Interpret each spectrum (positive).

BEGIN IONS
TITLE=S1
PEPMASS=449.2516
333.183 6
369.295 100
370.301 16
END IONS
Best ion formula, uncertain: C20H42NaO7S+. Estimated probability 0.54. RT = 8.7 min.
Peak assignments: 369.295 = C20H42NaO4+ loss of SO3
Structure candidates for C20H42O7S [M+Na]+, most likely first: 2-[2-(2-tetradecoxyethoxy)ethoxy]ethyl hydrogen sulfate, CCCCCCCCCCCCCCOCCOCCOCCOS(=O)(=O)O, p=0.41; not listed, p=0.59

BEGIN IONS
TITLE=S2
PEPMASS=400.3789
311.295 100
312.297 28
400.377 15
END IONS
[M]+ of C24H50NO3; a weak lead is 2-hydroxyethyl-dimethyl-(2-octadecanoyloxyethyl)azanium, CCCCCCCCCCCCCCCCCC(=O)OCC[N+](C)(C)CCO or something close to it. Estimated probability 0.59. RT = 8.9 min.
Peak assignments: 311.295 = C20H39O2+ loss of C4H11NO; 400.377 = precursor
Structure candidates for C24H50NO3 [M]+, most likely first: 2-hydroxyethyl-dimethyl-(2-octadecanoyloxyethyl)azanium, CCCCCCCCCCCCCCCCCC(=O)OCC[N+](C)(C)CCO, p=0.59; not listed, p=0.41

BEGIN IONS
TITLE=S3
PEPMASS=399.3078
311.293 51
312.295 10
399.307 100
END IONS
[M+Na]+ of C21H44O5; a weak lead is 2-[2-[2-(2-tridecan-7-yloxyethoxy)ethoxy]ethoxy]ethanol, CCCCCCC(CCCCCC)OCCOCCOCCOCCO or something close to it. This ion alone may not settle the call. Estimated probability 0.52. RT = 9.0 min.
Peak assignments: 311.293 = C20H39O2+ loss of CH5NaO3; 399.307 = precursor

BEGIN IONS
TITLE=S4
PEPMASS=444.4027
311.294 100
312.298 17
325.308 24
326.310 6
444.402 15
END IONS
Best ion formula, uncertain: C26H54NO4+. Estimated probability 0.68. RT = 9.2 min.
Peak assignments: 311.294 = C20H39O2+ loss of C6H15NO2; 325.308 = C21H41O2+ loss of C5H13NO2; 444.402 = precursor
Structure candidates for C26H54NO4 [M]+, most likely first: CCCCCCCCCCCCCCCCCC(=O)OCC[N+](C)(C)CCOCCO (in silico), p=0.11; not listed, p=0.89

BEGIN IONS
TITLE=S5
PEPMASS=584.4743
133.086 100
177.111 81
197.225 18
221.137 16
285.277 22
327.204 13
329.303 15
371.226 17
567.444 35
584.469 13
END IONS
[M+NH4]+ of C30H62O9; a weak lead is CCCCCCCCCCCCCCOCCOCCOCCOCCOCCOCCOCCOCCO or something close to it. Estimated probability 0.51. RT = 9.4 min.
Peak assignments: 133.086 = C6H13O3+; 177.111 = C8H17O4+; 197.225 = C14H29+; 221.137 = C10H21O5+; 285.277 = C18H37O2+; 327.204 = C14H31O8+; 371.226 = C16H35O9+; 567.444 = C30H63O9+ loss of NH3; 584.469 = precursor
Structure candidates for C30H62O9 [M+NH4]+, most likely first: CCCCCCCCCCCCCCOCCOCCOCCOCCOCCOCCOCCOCCO, p=0.51; not listed, p=0.49

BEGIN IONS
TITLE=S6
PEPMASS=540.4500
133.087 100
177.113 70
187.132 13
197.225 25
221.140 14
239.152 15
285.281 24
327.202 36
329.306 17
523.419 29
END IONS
Likely formula C28H58O8 ([M+NH4]+, ion C28H62NO8+). Class: Organooxygen compounds. This scan alone may not settle the call. Estimated probability 0.84. RT = 9.4 min.
Peak assignments: 187.132 = C10H19O3+; 197.225 = C14H29+; 285.281 = C18H37O2+; 327.202 = C14H31O8+; 523.419 = C28H59O8+ loss of NH3
Structure candidates for C28H58O8 [M+NH4]+, most likely first: CCCCCCCCCCCCCCOCCOCCOCCOCCOCCOCCOCCO, p=0.36; not listed, p=0.64

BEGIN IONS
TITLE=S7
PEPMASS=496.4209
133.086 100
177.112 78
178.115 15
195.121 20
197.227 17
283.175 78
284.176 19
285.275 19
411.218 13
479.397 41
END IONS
Likely formula C26H54O7 ([M+NH4]+, ion C26H58NO7+). This scan alone may not settle the call. Estimated probability 0.85. RT = 9.4 min.
Peak assignments: 195.121 = C8H19O5+; 197.227 = C14H29+; 283.175 = C12H27O7+; 479.397 = C26H55O7+ loss of NH3
Structure candidates for C26H54O7 [M+NH4]+, most likely first: 3,6,9,12,15,18-Hexaoxadotriacontan-1-ol, CCCCCCCCCCCCCCOCCOCCOCCOCCOCCOCCO, p=0.35; CCCCCCCCCCCCC(C)OCCOCCOCCOCCOCCOCCO (in silico), p=0.06; not listed, p=0.59

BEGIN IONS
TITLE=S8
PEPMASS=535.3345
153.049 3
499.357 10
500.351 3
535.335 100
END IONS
Best ion formula, uncertain: C28H48ClN6S+. Estimated probability 0.54. RT = 9.7 min.
Peak assignments: 499.357 = C28H47N6S+ loss of HCl; 535.335 = precursor

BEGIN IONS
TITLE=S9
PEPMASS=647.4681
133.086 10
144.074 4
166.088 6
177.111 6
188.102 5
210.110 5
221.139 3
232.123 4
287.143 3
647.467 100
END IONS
Likely formula C33H68O10 ([M+Na]+, ion C33H68NaO10+). Estimated probability 0.76. RT = 9.7 min.
Peak assignments: 133.086 = C6H13O3+; 177.111 = C8H17O4+; 221.139 = C10H21O5+; 647.467 = precursor
Structure candidates for C33H68O10 [M+Na]+, most likely first: CCCCCCCCCCCCCCCOCCOCCOCCOCCOCCOCCOCCOCCOCCO, p=0.39; CCCCCCCCCCCCCOCCOCCOCCOCCOCCOCCOCCOCCOCCOCC, p=0.12; CCCCCCCCCCCCOCC(C)OCC(C)OCC(C)OCCOCCOCCOCCOCCOCCO, p=0.05; not listed, p=0.44

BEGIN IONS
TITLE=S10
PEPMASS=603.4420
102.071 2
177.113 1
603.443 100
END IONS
Best ion formula, uncertain: C31H64NaO9+. This scan alone may not settle the call. RT = 9.8 min

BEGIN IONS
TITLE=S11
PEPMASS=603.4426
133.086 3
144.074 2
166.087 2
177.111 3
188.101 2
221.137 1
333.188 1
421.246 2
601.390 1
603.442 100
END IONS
Best ion formula, uncertain: C31H64NaO9+. This scan alone may not settle the call. RT = 9.8 min

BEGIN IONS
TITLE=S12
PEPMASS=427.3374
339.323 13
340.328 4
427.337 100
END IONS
[M+Na]+ of C23H48O5; a weak lead is 2-[2-[2-(2-pentadecoxyethoxy)ethoxy]ethoxy]ethanol, CCCCCCCCCCCCCCCOCCOCCOCCOCCO or something close to it. This ion alone may not settle the call. Estimated probability 0.61. RT = 9.9 min.
Peak assignments: 339.323 = C22H43O2+ loss of CH5NaO3; 427.337 = precursor

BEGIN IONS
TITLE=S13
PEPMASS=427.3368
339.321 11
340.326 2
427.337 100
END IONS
The ion is C23H48NaO5+. This ion alone may not settle the call. RT = 9.9 min

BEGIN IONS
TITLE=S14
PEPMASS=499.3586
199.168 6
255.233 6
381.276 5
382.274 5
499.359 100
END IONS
Likely formula C26H52O7 ([M+Na]+, ion C26H52NaO7+). Class: Fatty Acyls. This scan alone may not settle the call. Estimated probability 0.74. RT = 10.2 min.
Peak assignments: 199.168 = C12H23O2+; 255.233 = C16H31O2+; 499.359 = precursor
Structure candidates for C26H52O7 [M+Na]+, most likely first: CCCCCCCCCCCCCCCC(=O)OCCOCCOCCOCCOCCO, p=0.33; CCCCCCCCOCCOCCOCCOCCOCCOC(=O)CCCCCCC, p=0.05; not listed, p=0.62

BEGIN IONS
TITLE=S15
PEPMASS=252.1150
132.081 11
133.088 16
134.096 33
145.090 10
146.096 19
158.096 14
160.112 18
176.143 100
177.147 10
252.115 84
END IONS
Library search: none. Ranked ion formulas (unconfirmed): C14H19ClNO+, score 0.30. RT = 14.2 min

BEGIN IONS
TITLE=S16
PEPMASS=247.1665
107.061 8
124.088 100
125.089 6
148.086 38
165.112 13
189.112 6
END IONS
Best ion formula, uncertain: C12H19N6+. Estimated probability 0.74. RT = 14.2 min.
Peak assignments: 107.061 = C6H7N2+ loss of C6H12N4; 124.088 = C6H10N3+ loss of C6H9N3; 148.086 = C8H10N3+ loss of C4H9N3; 165.112 = C8H13N4+ loss of C4H6N2; 189.112 = C10H13N4+ loss of C2H6N2

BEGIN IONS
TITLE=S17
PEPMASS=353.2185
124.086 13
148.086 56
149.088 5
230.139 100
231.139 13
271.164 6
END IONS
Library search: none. Ranked ion formulas (unconfirmed): C17H29N4O4+, score 0.29. RT = 14.3 min

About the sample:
Source given for the study: Homo sapiens
Instrument: maXis
Preparation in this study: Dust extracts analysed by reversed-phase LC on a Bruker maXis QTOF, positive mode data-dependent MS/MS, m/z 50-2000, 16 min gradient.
Health: no asthma
Material: child mattress dust
Data set: Mattress Dust
MassIVE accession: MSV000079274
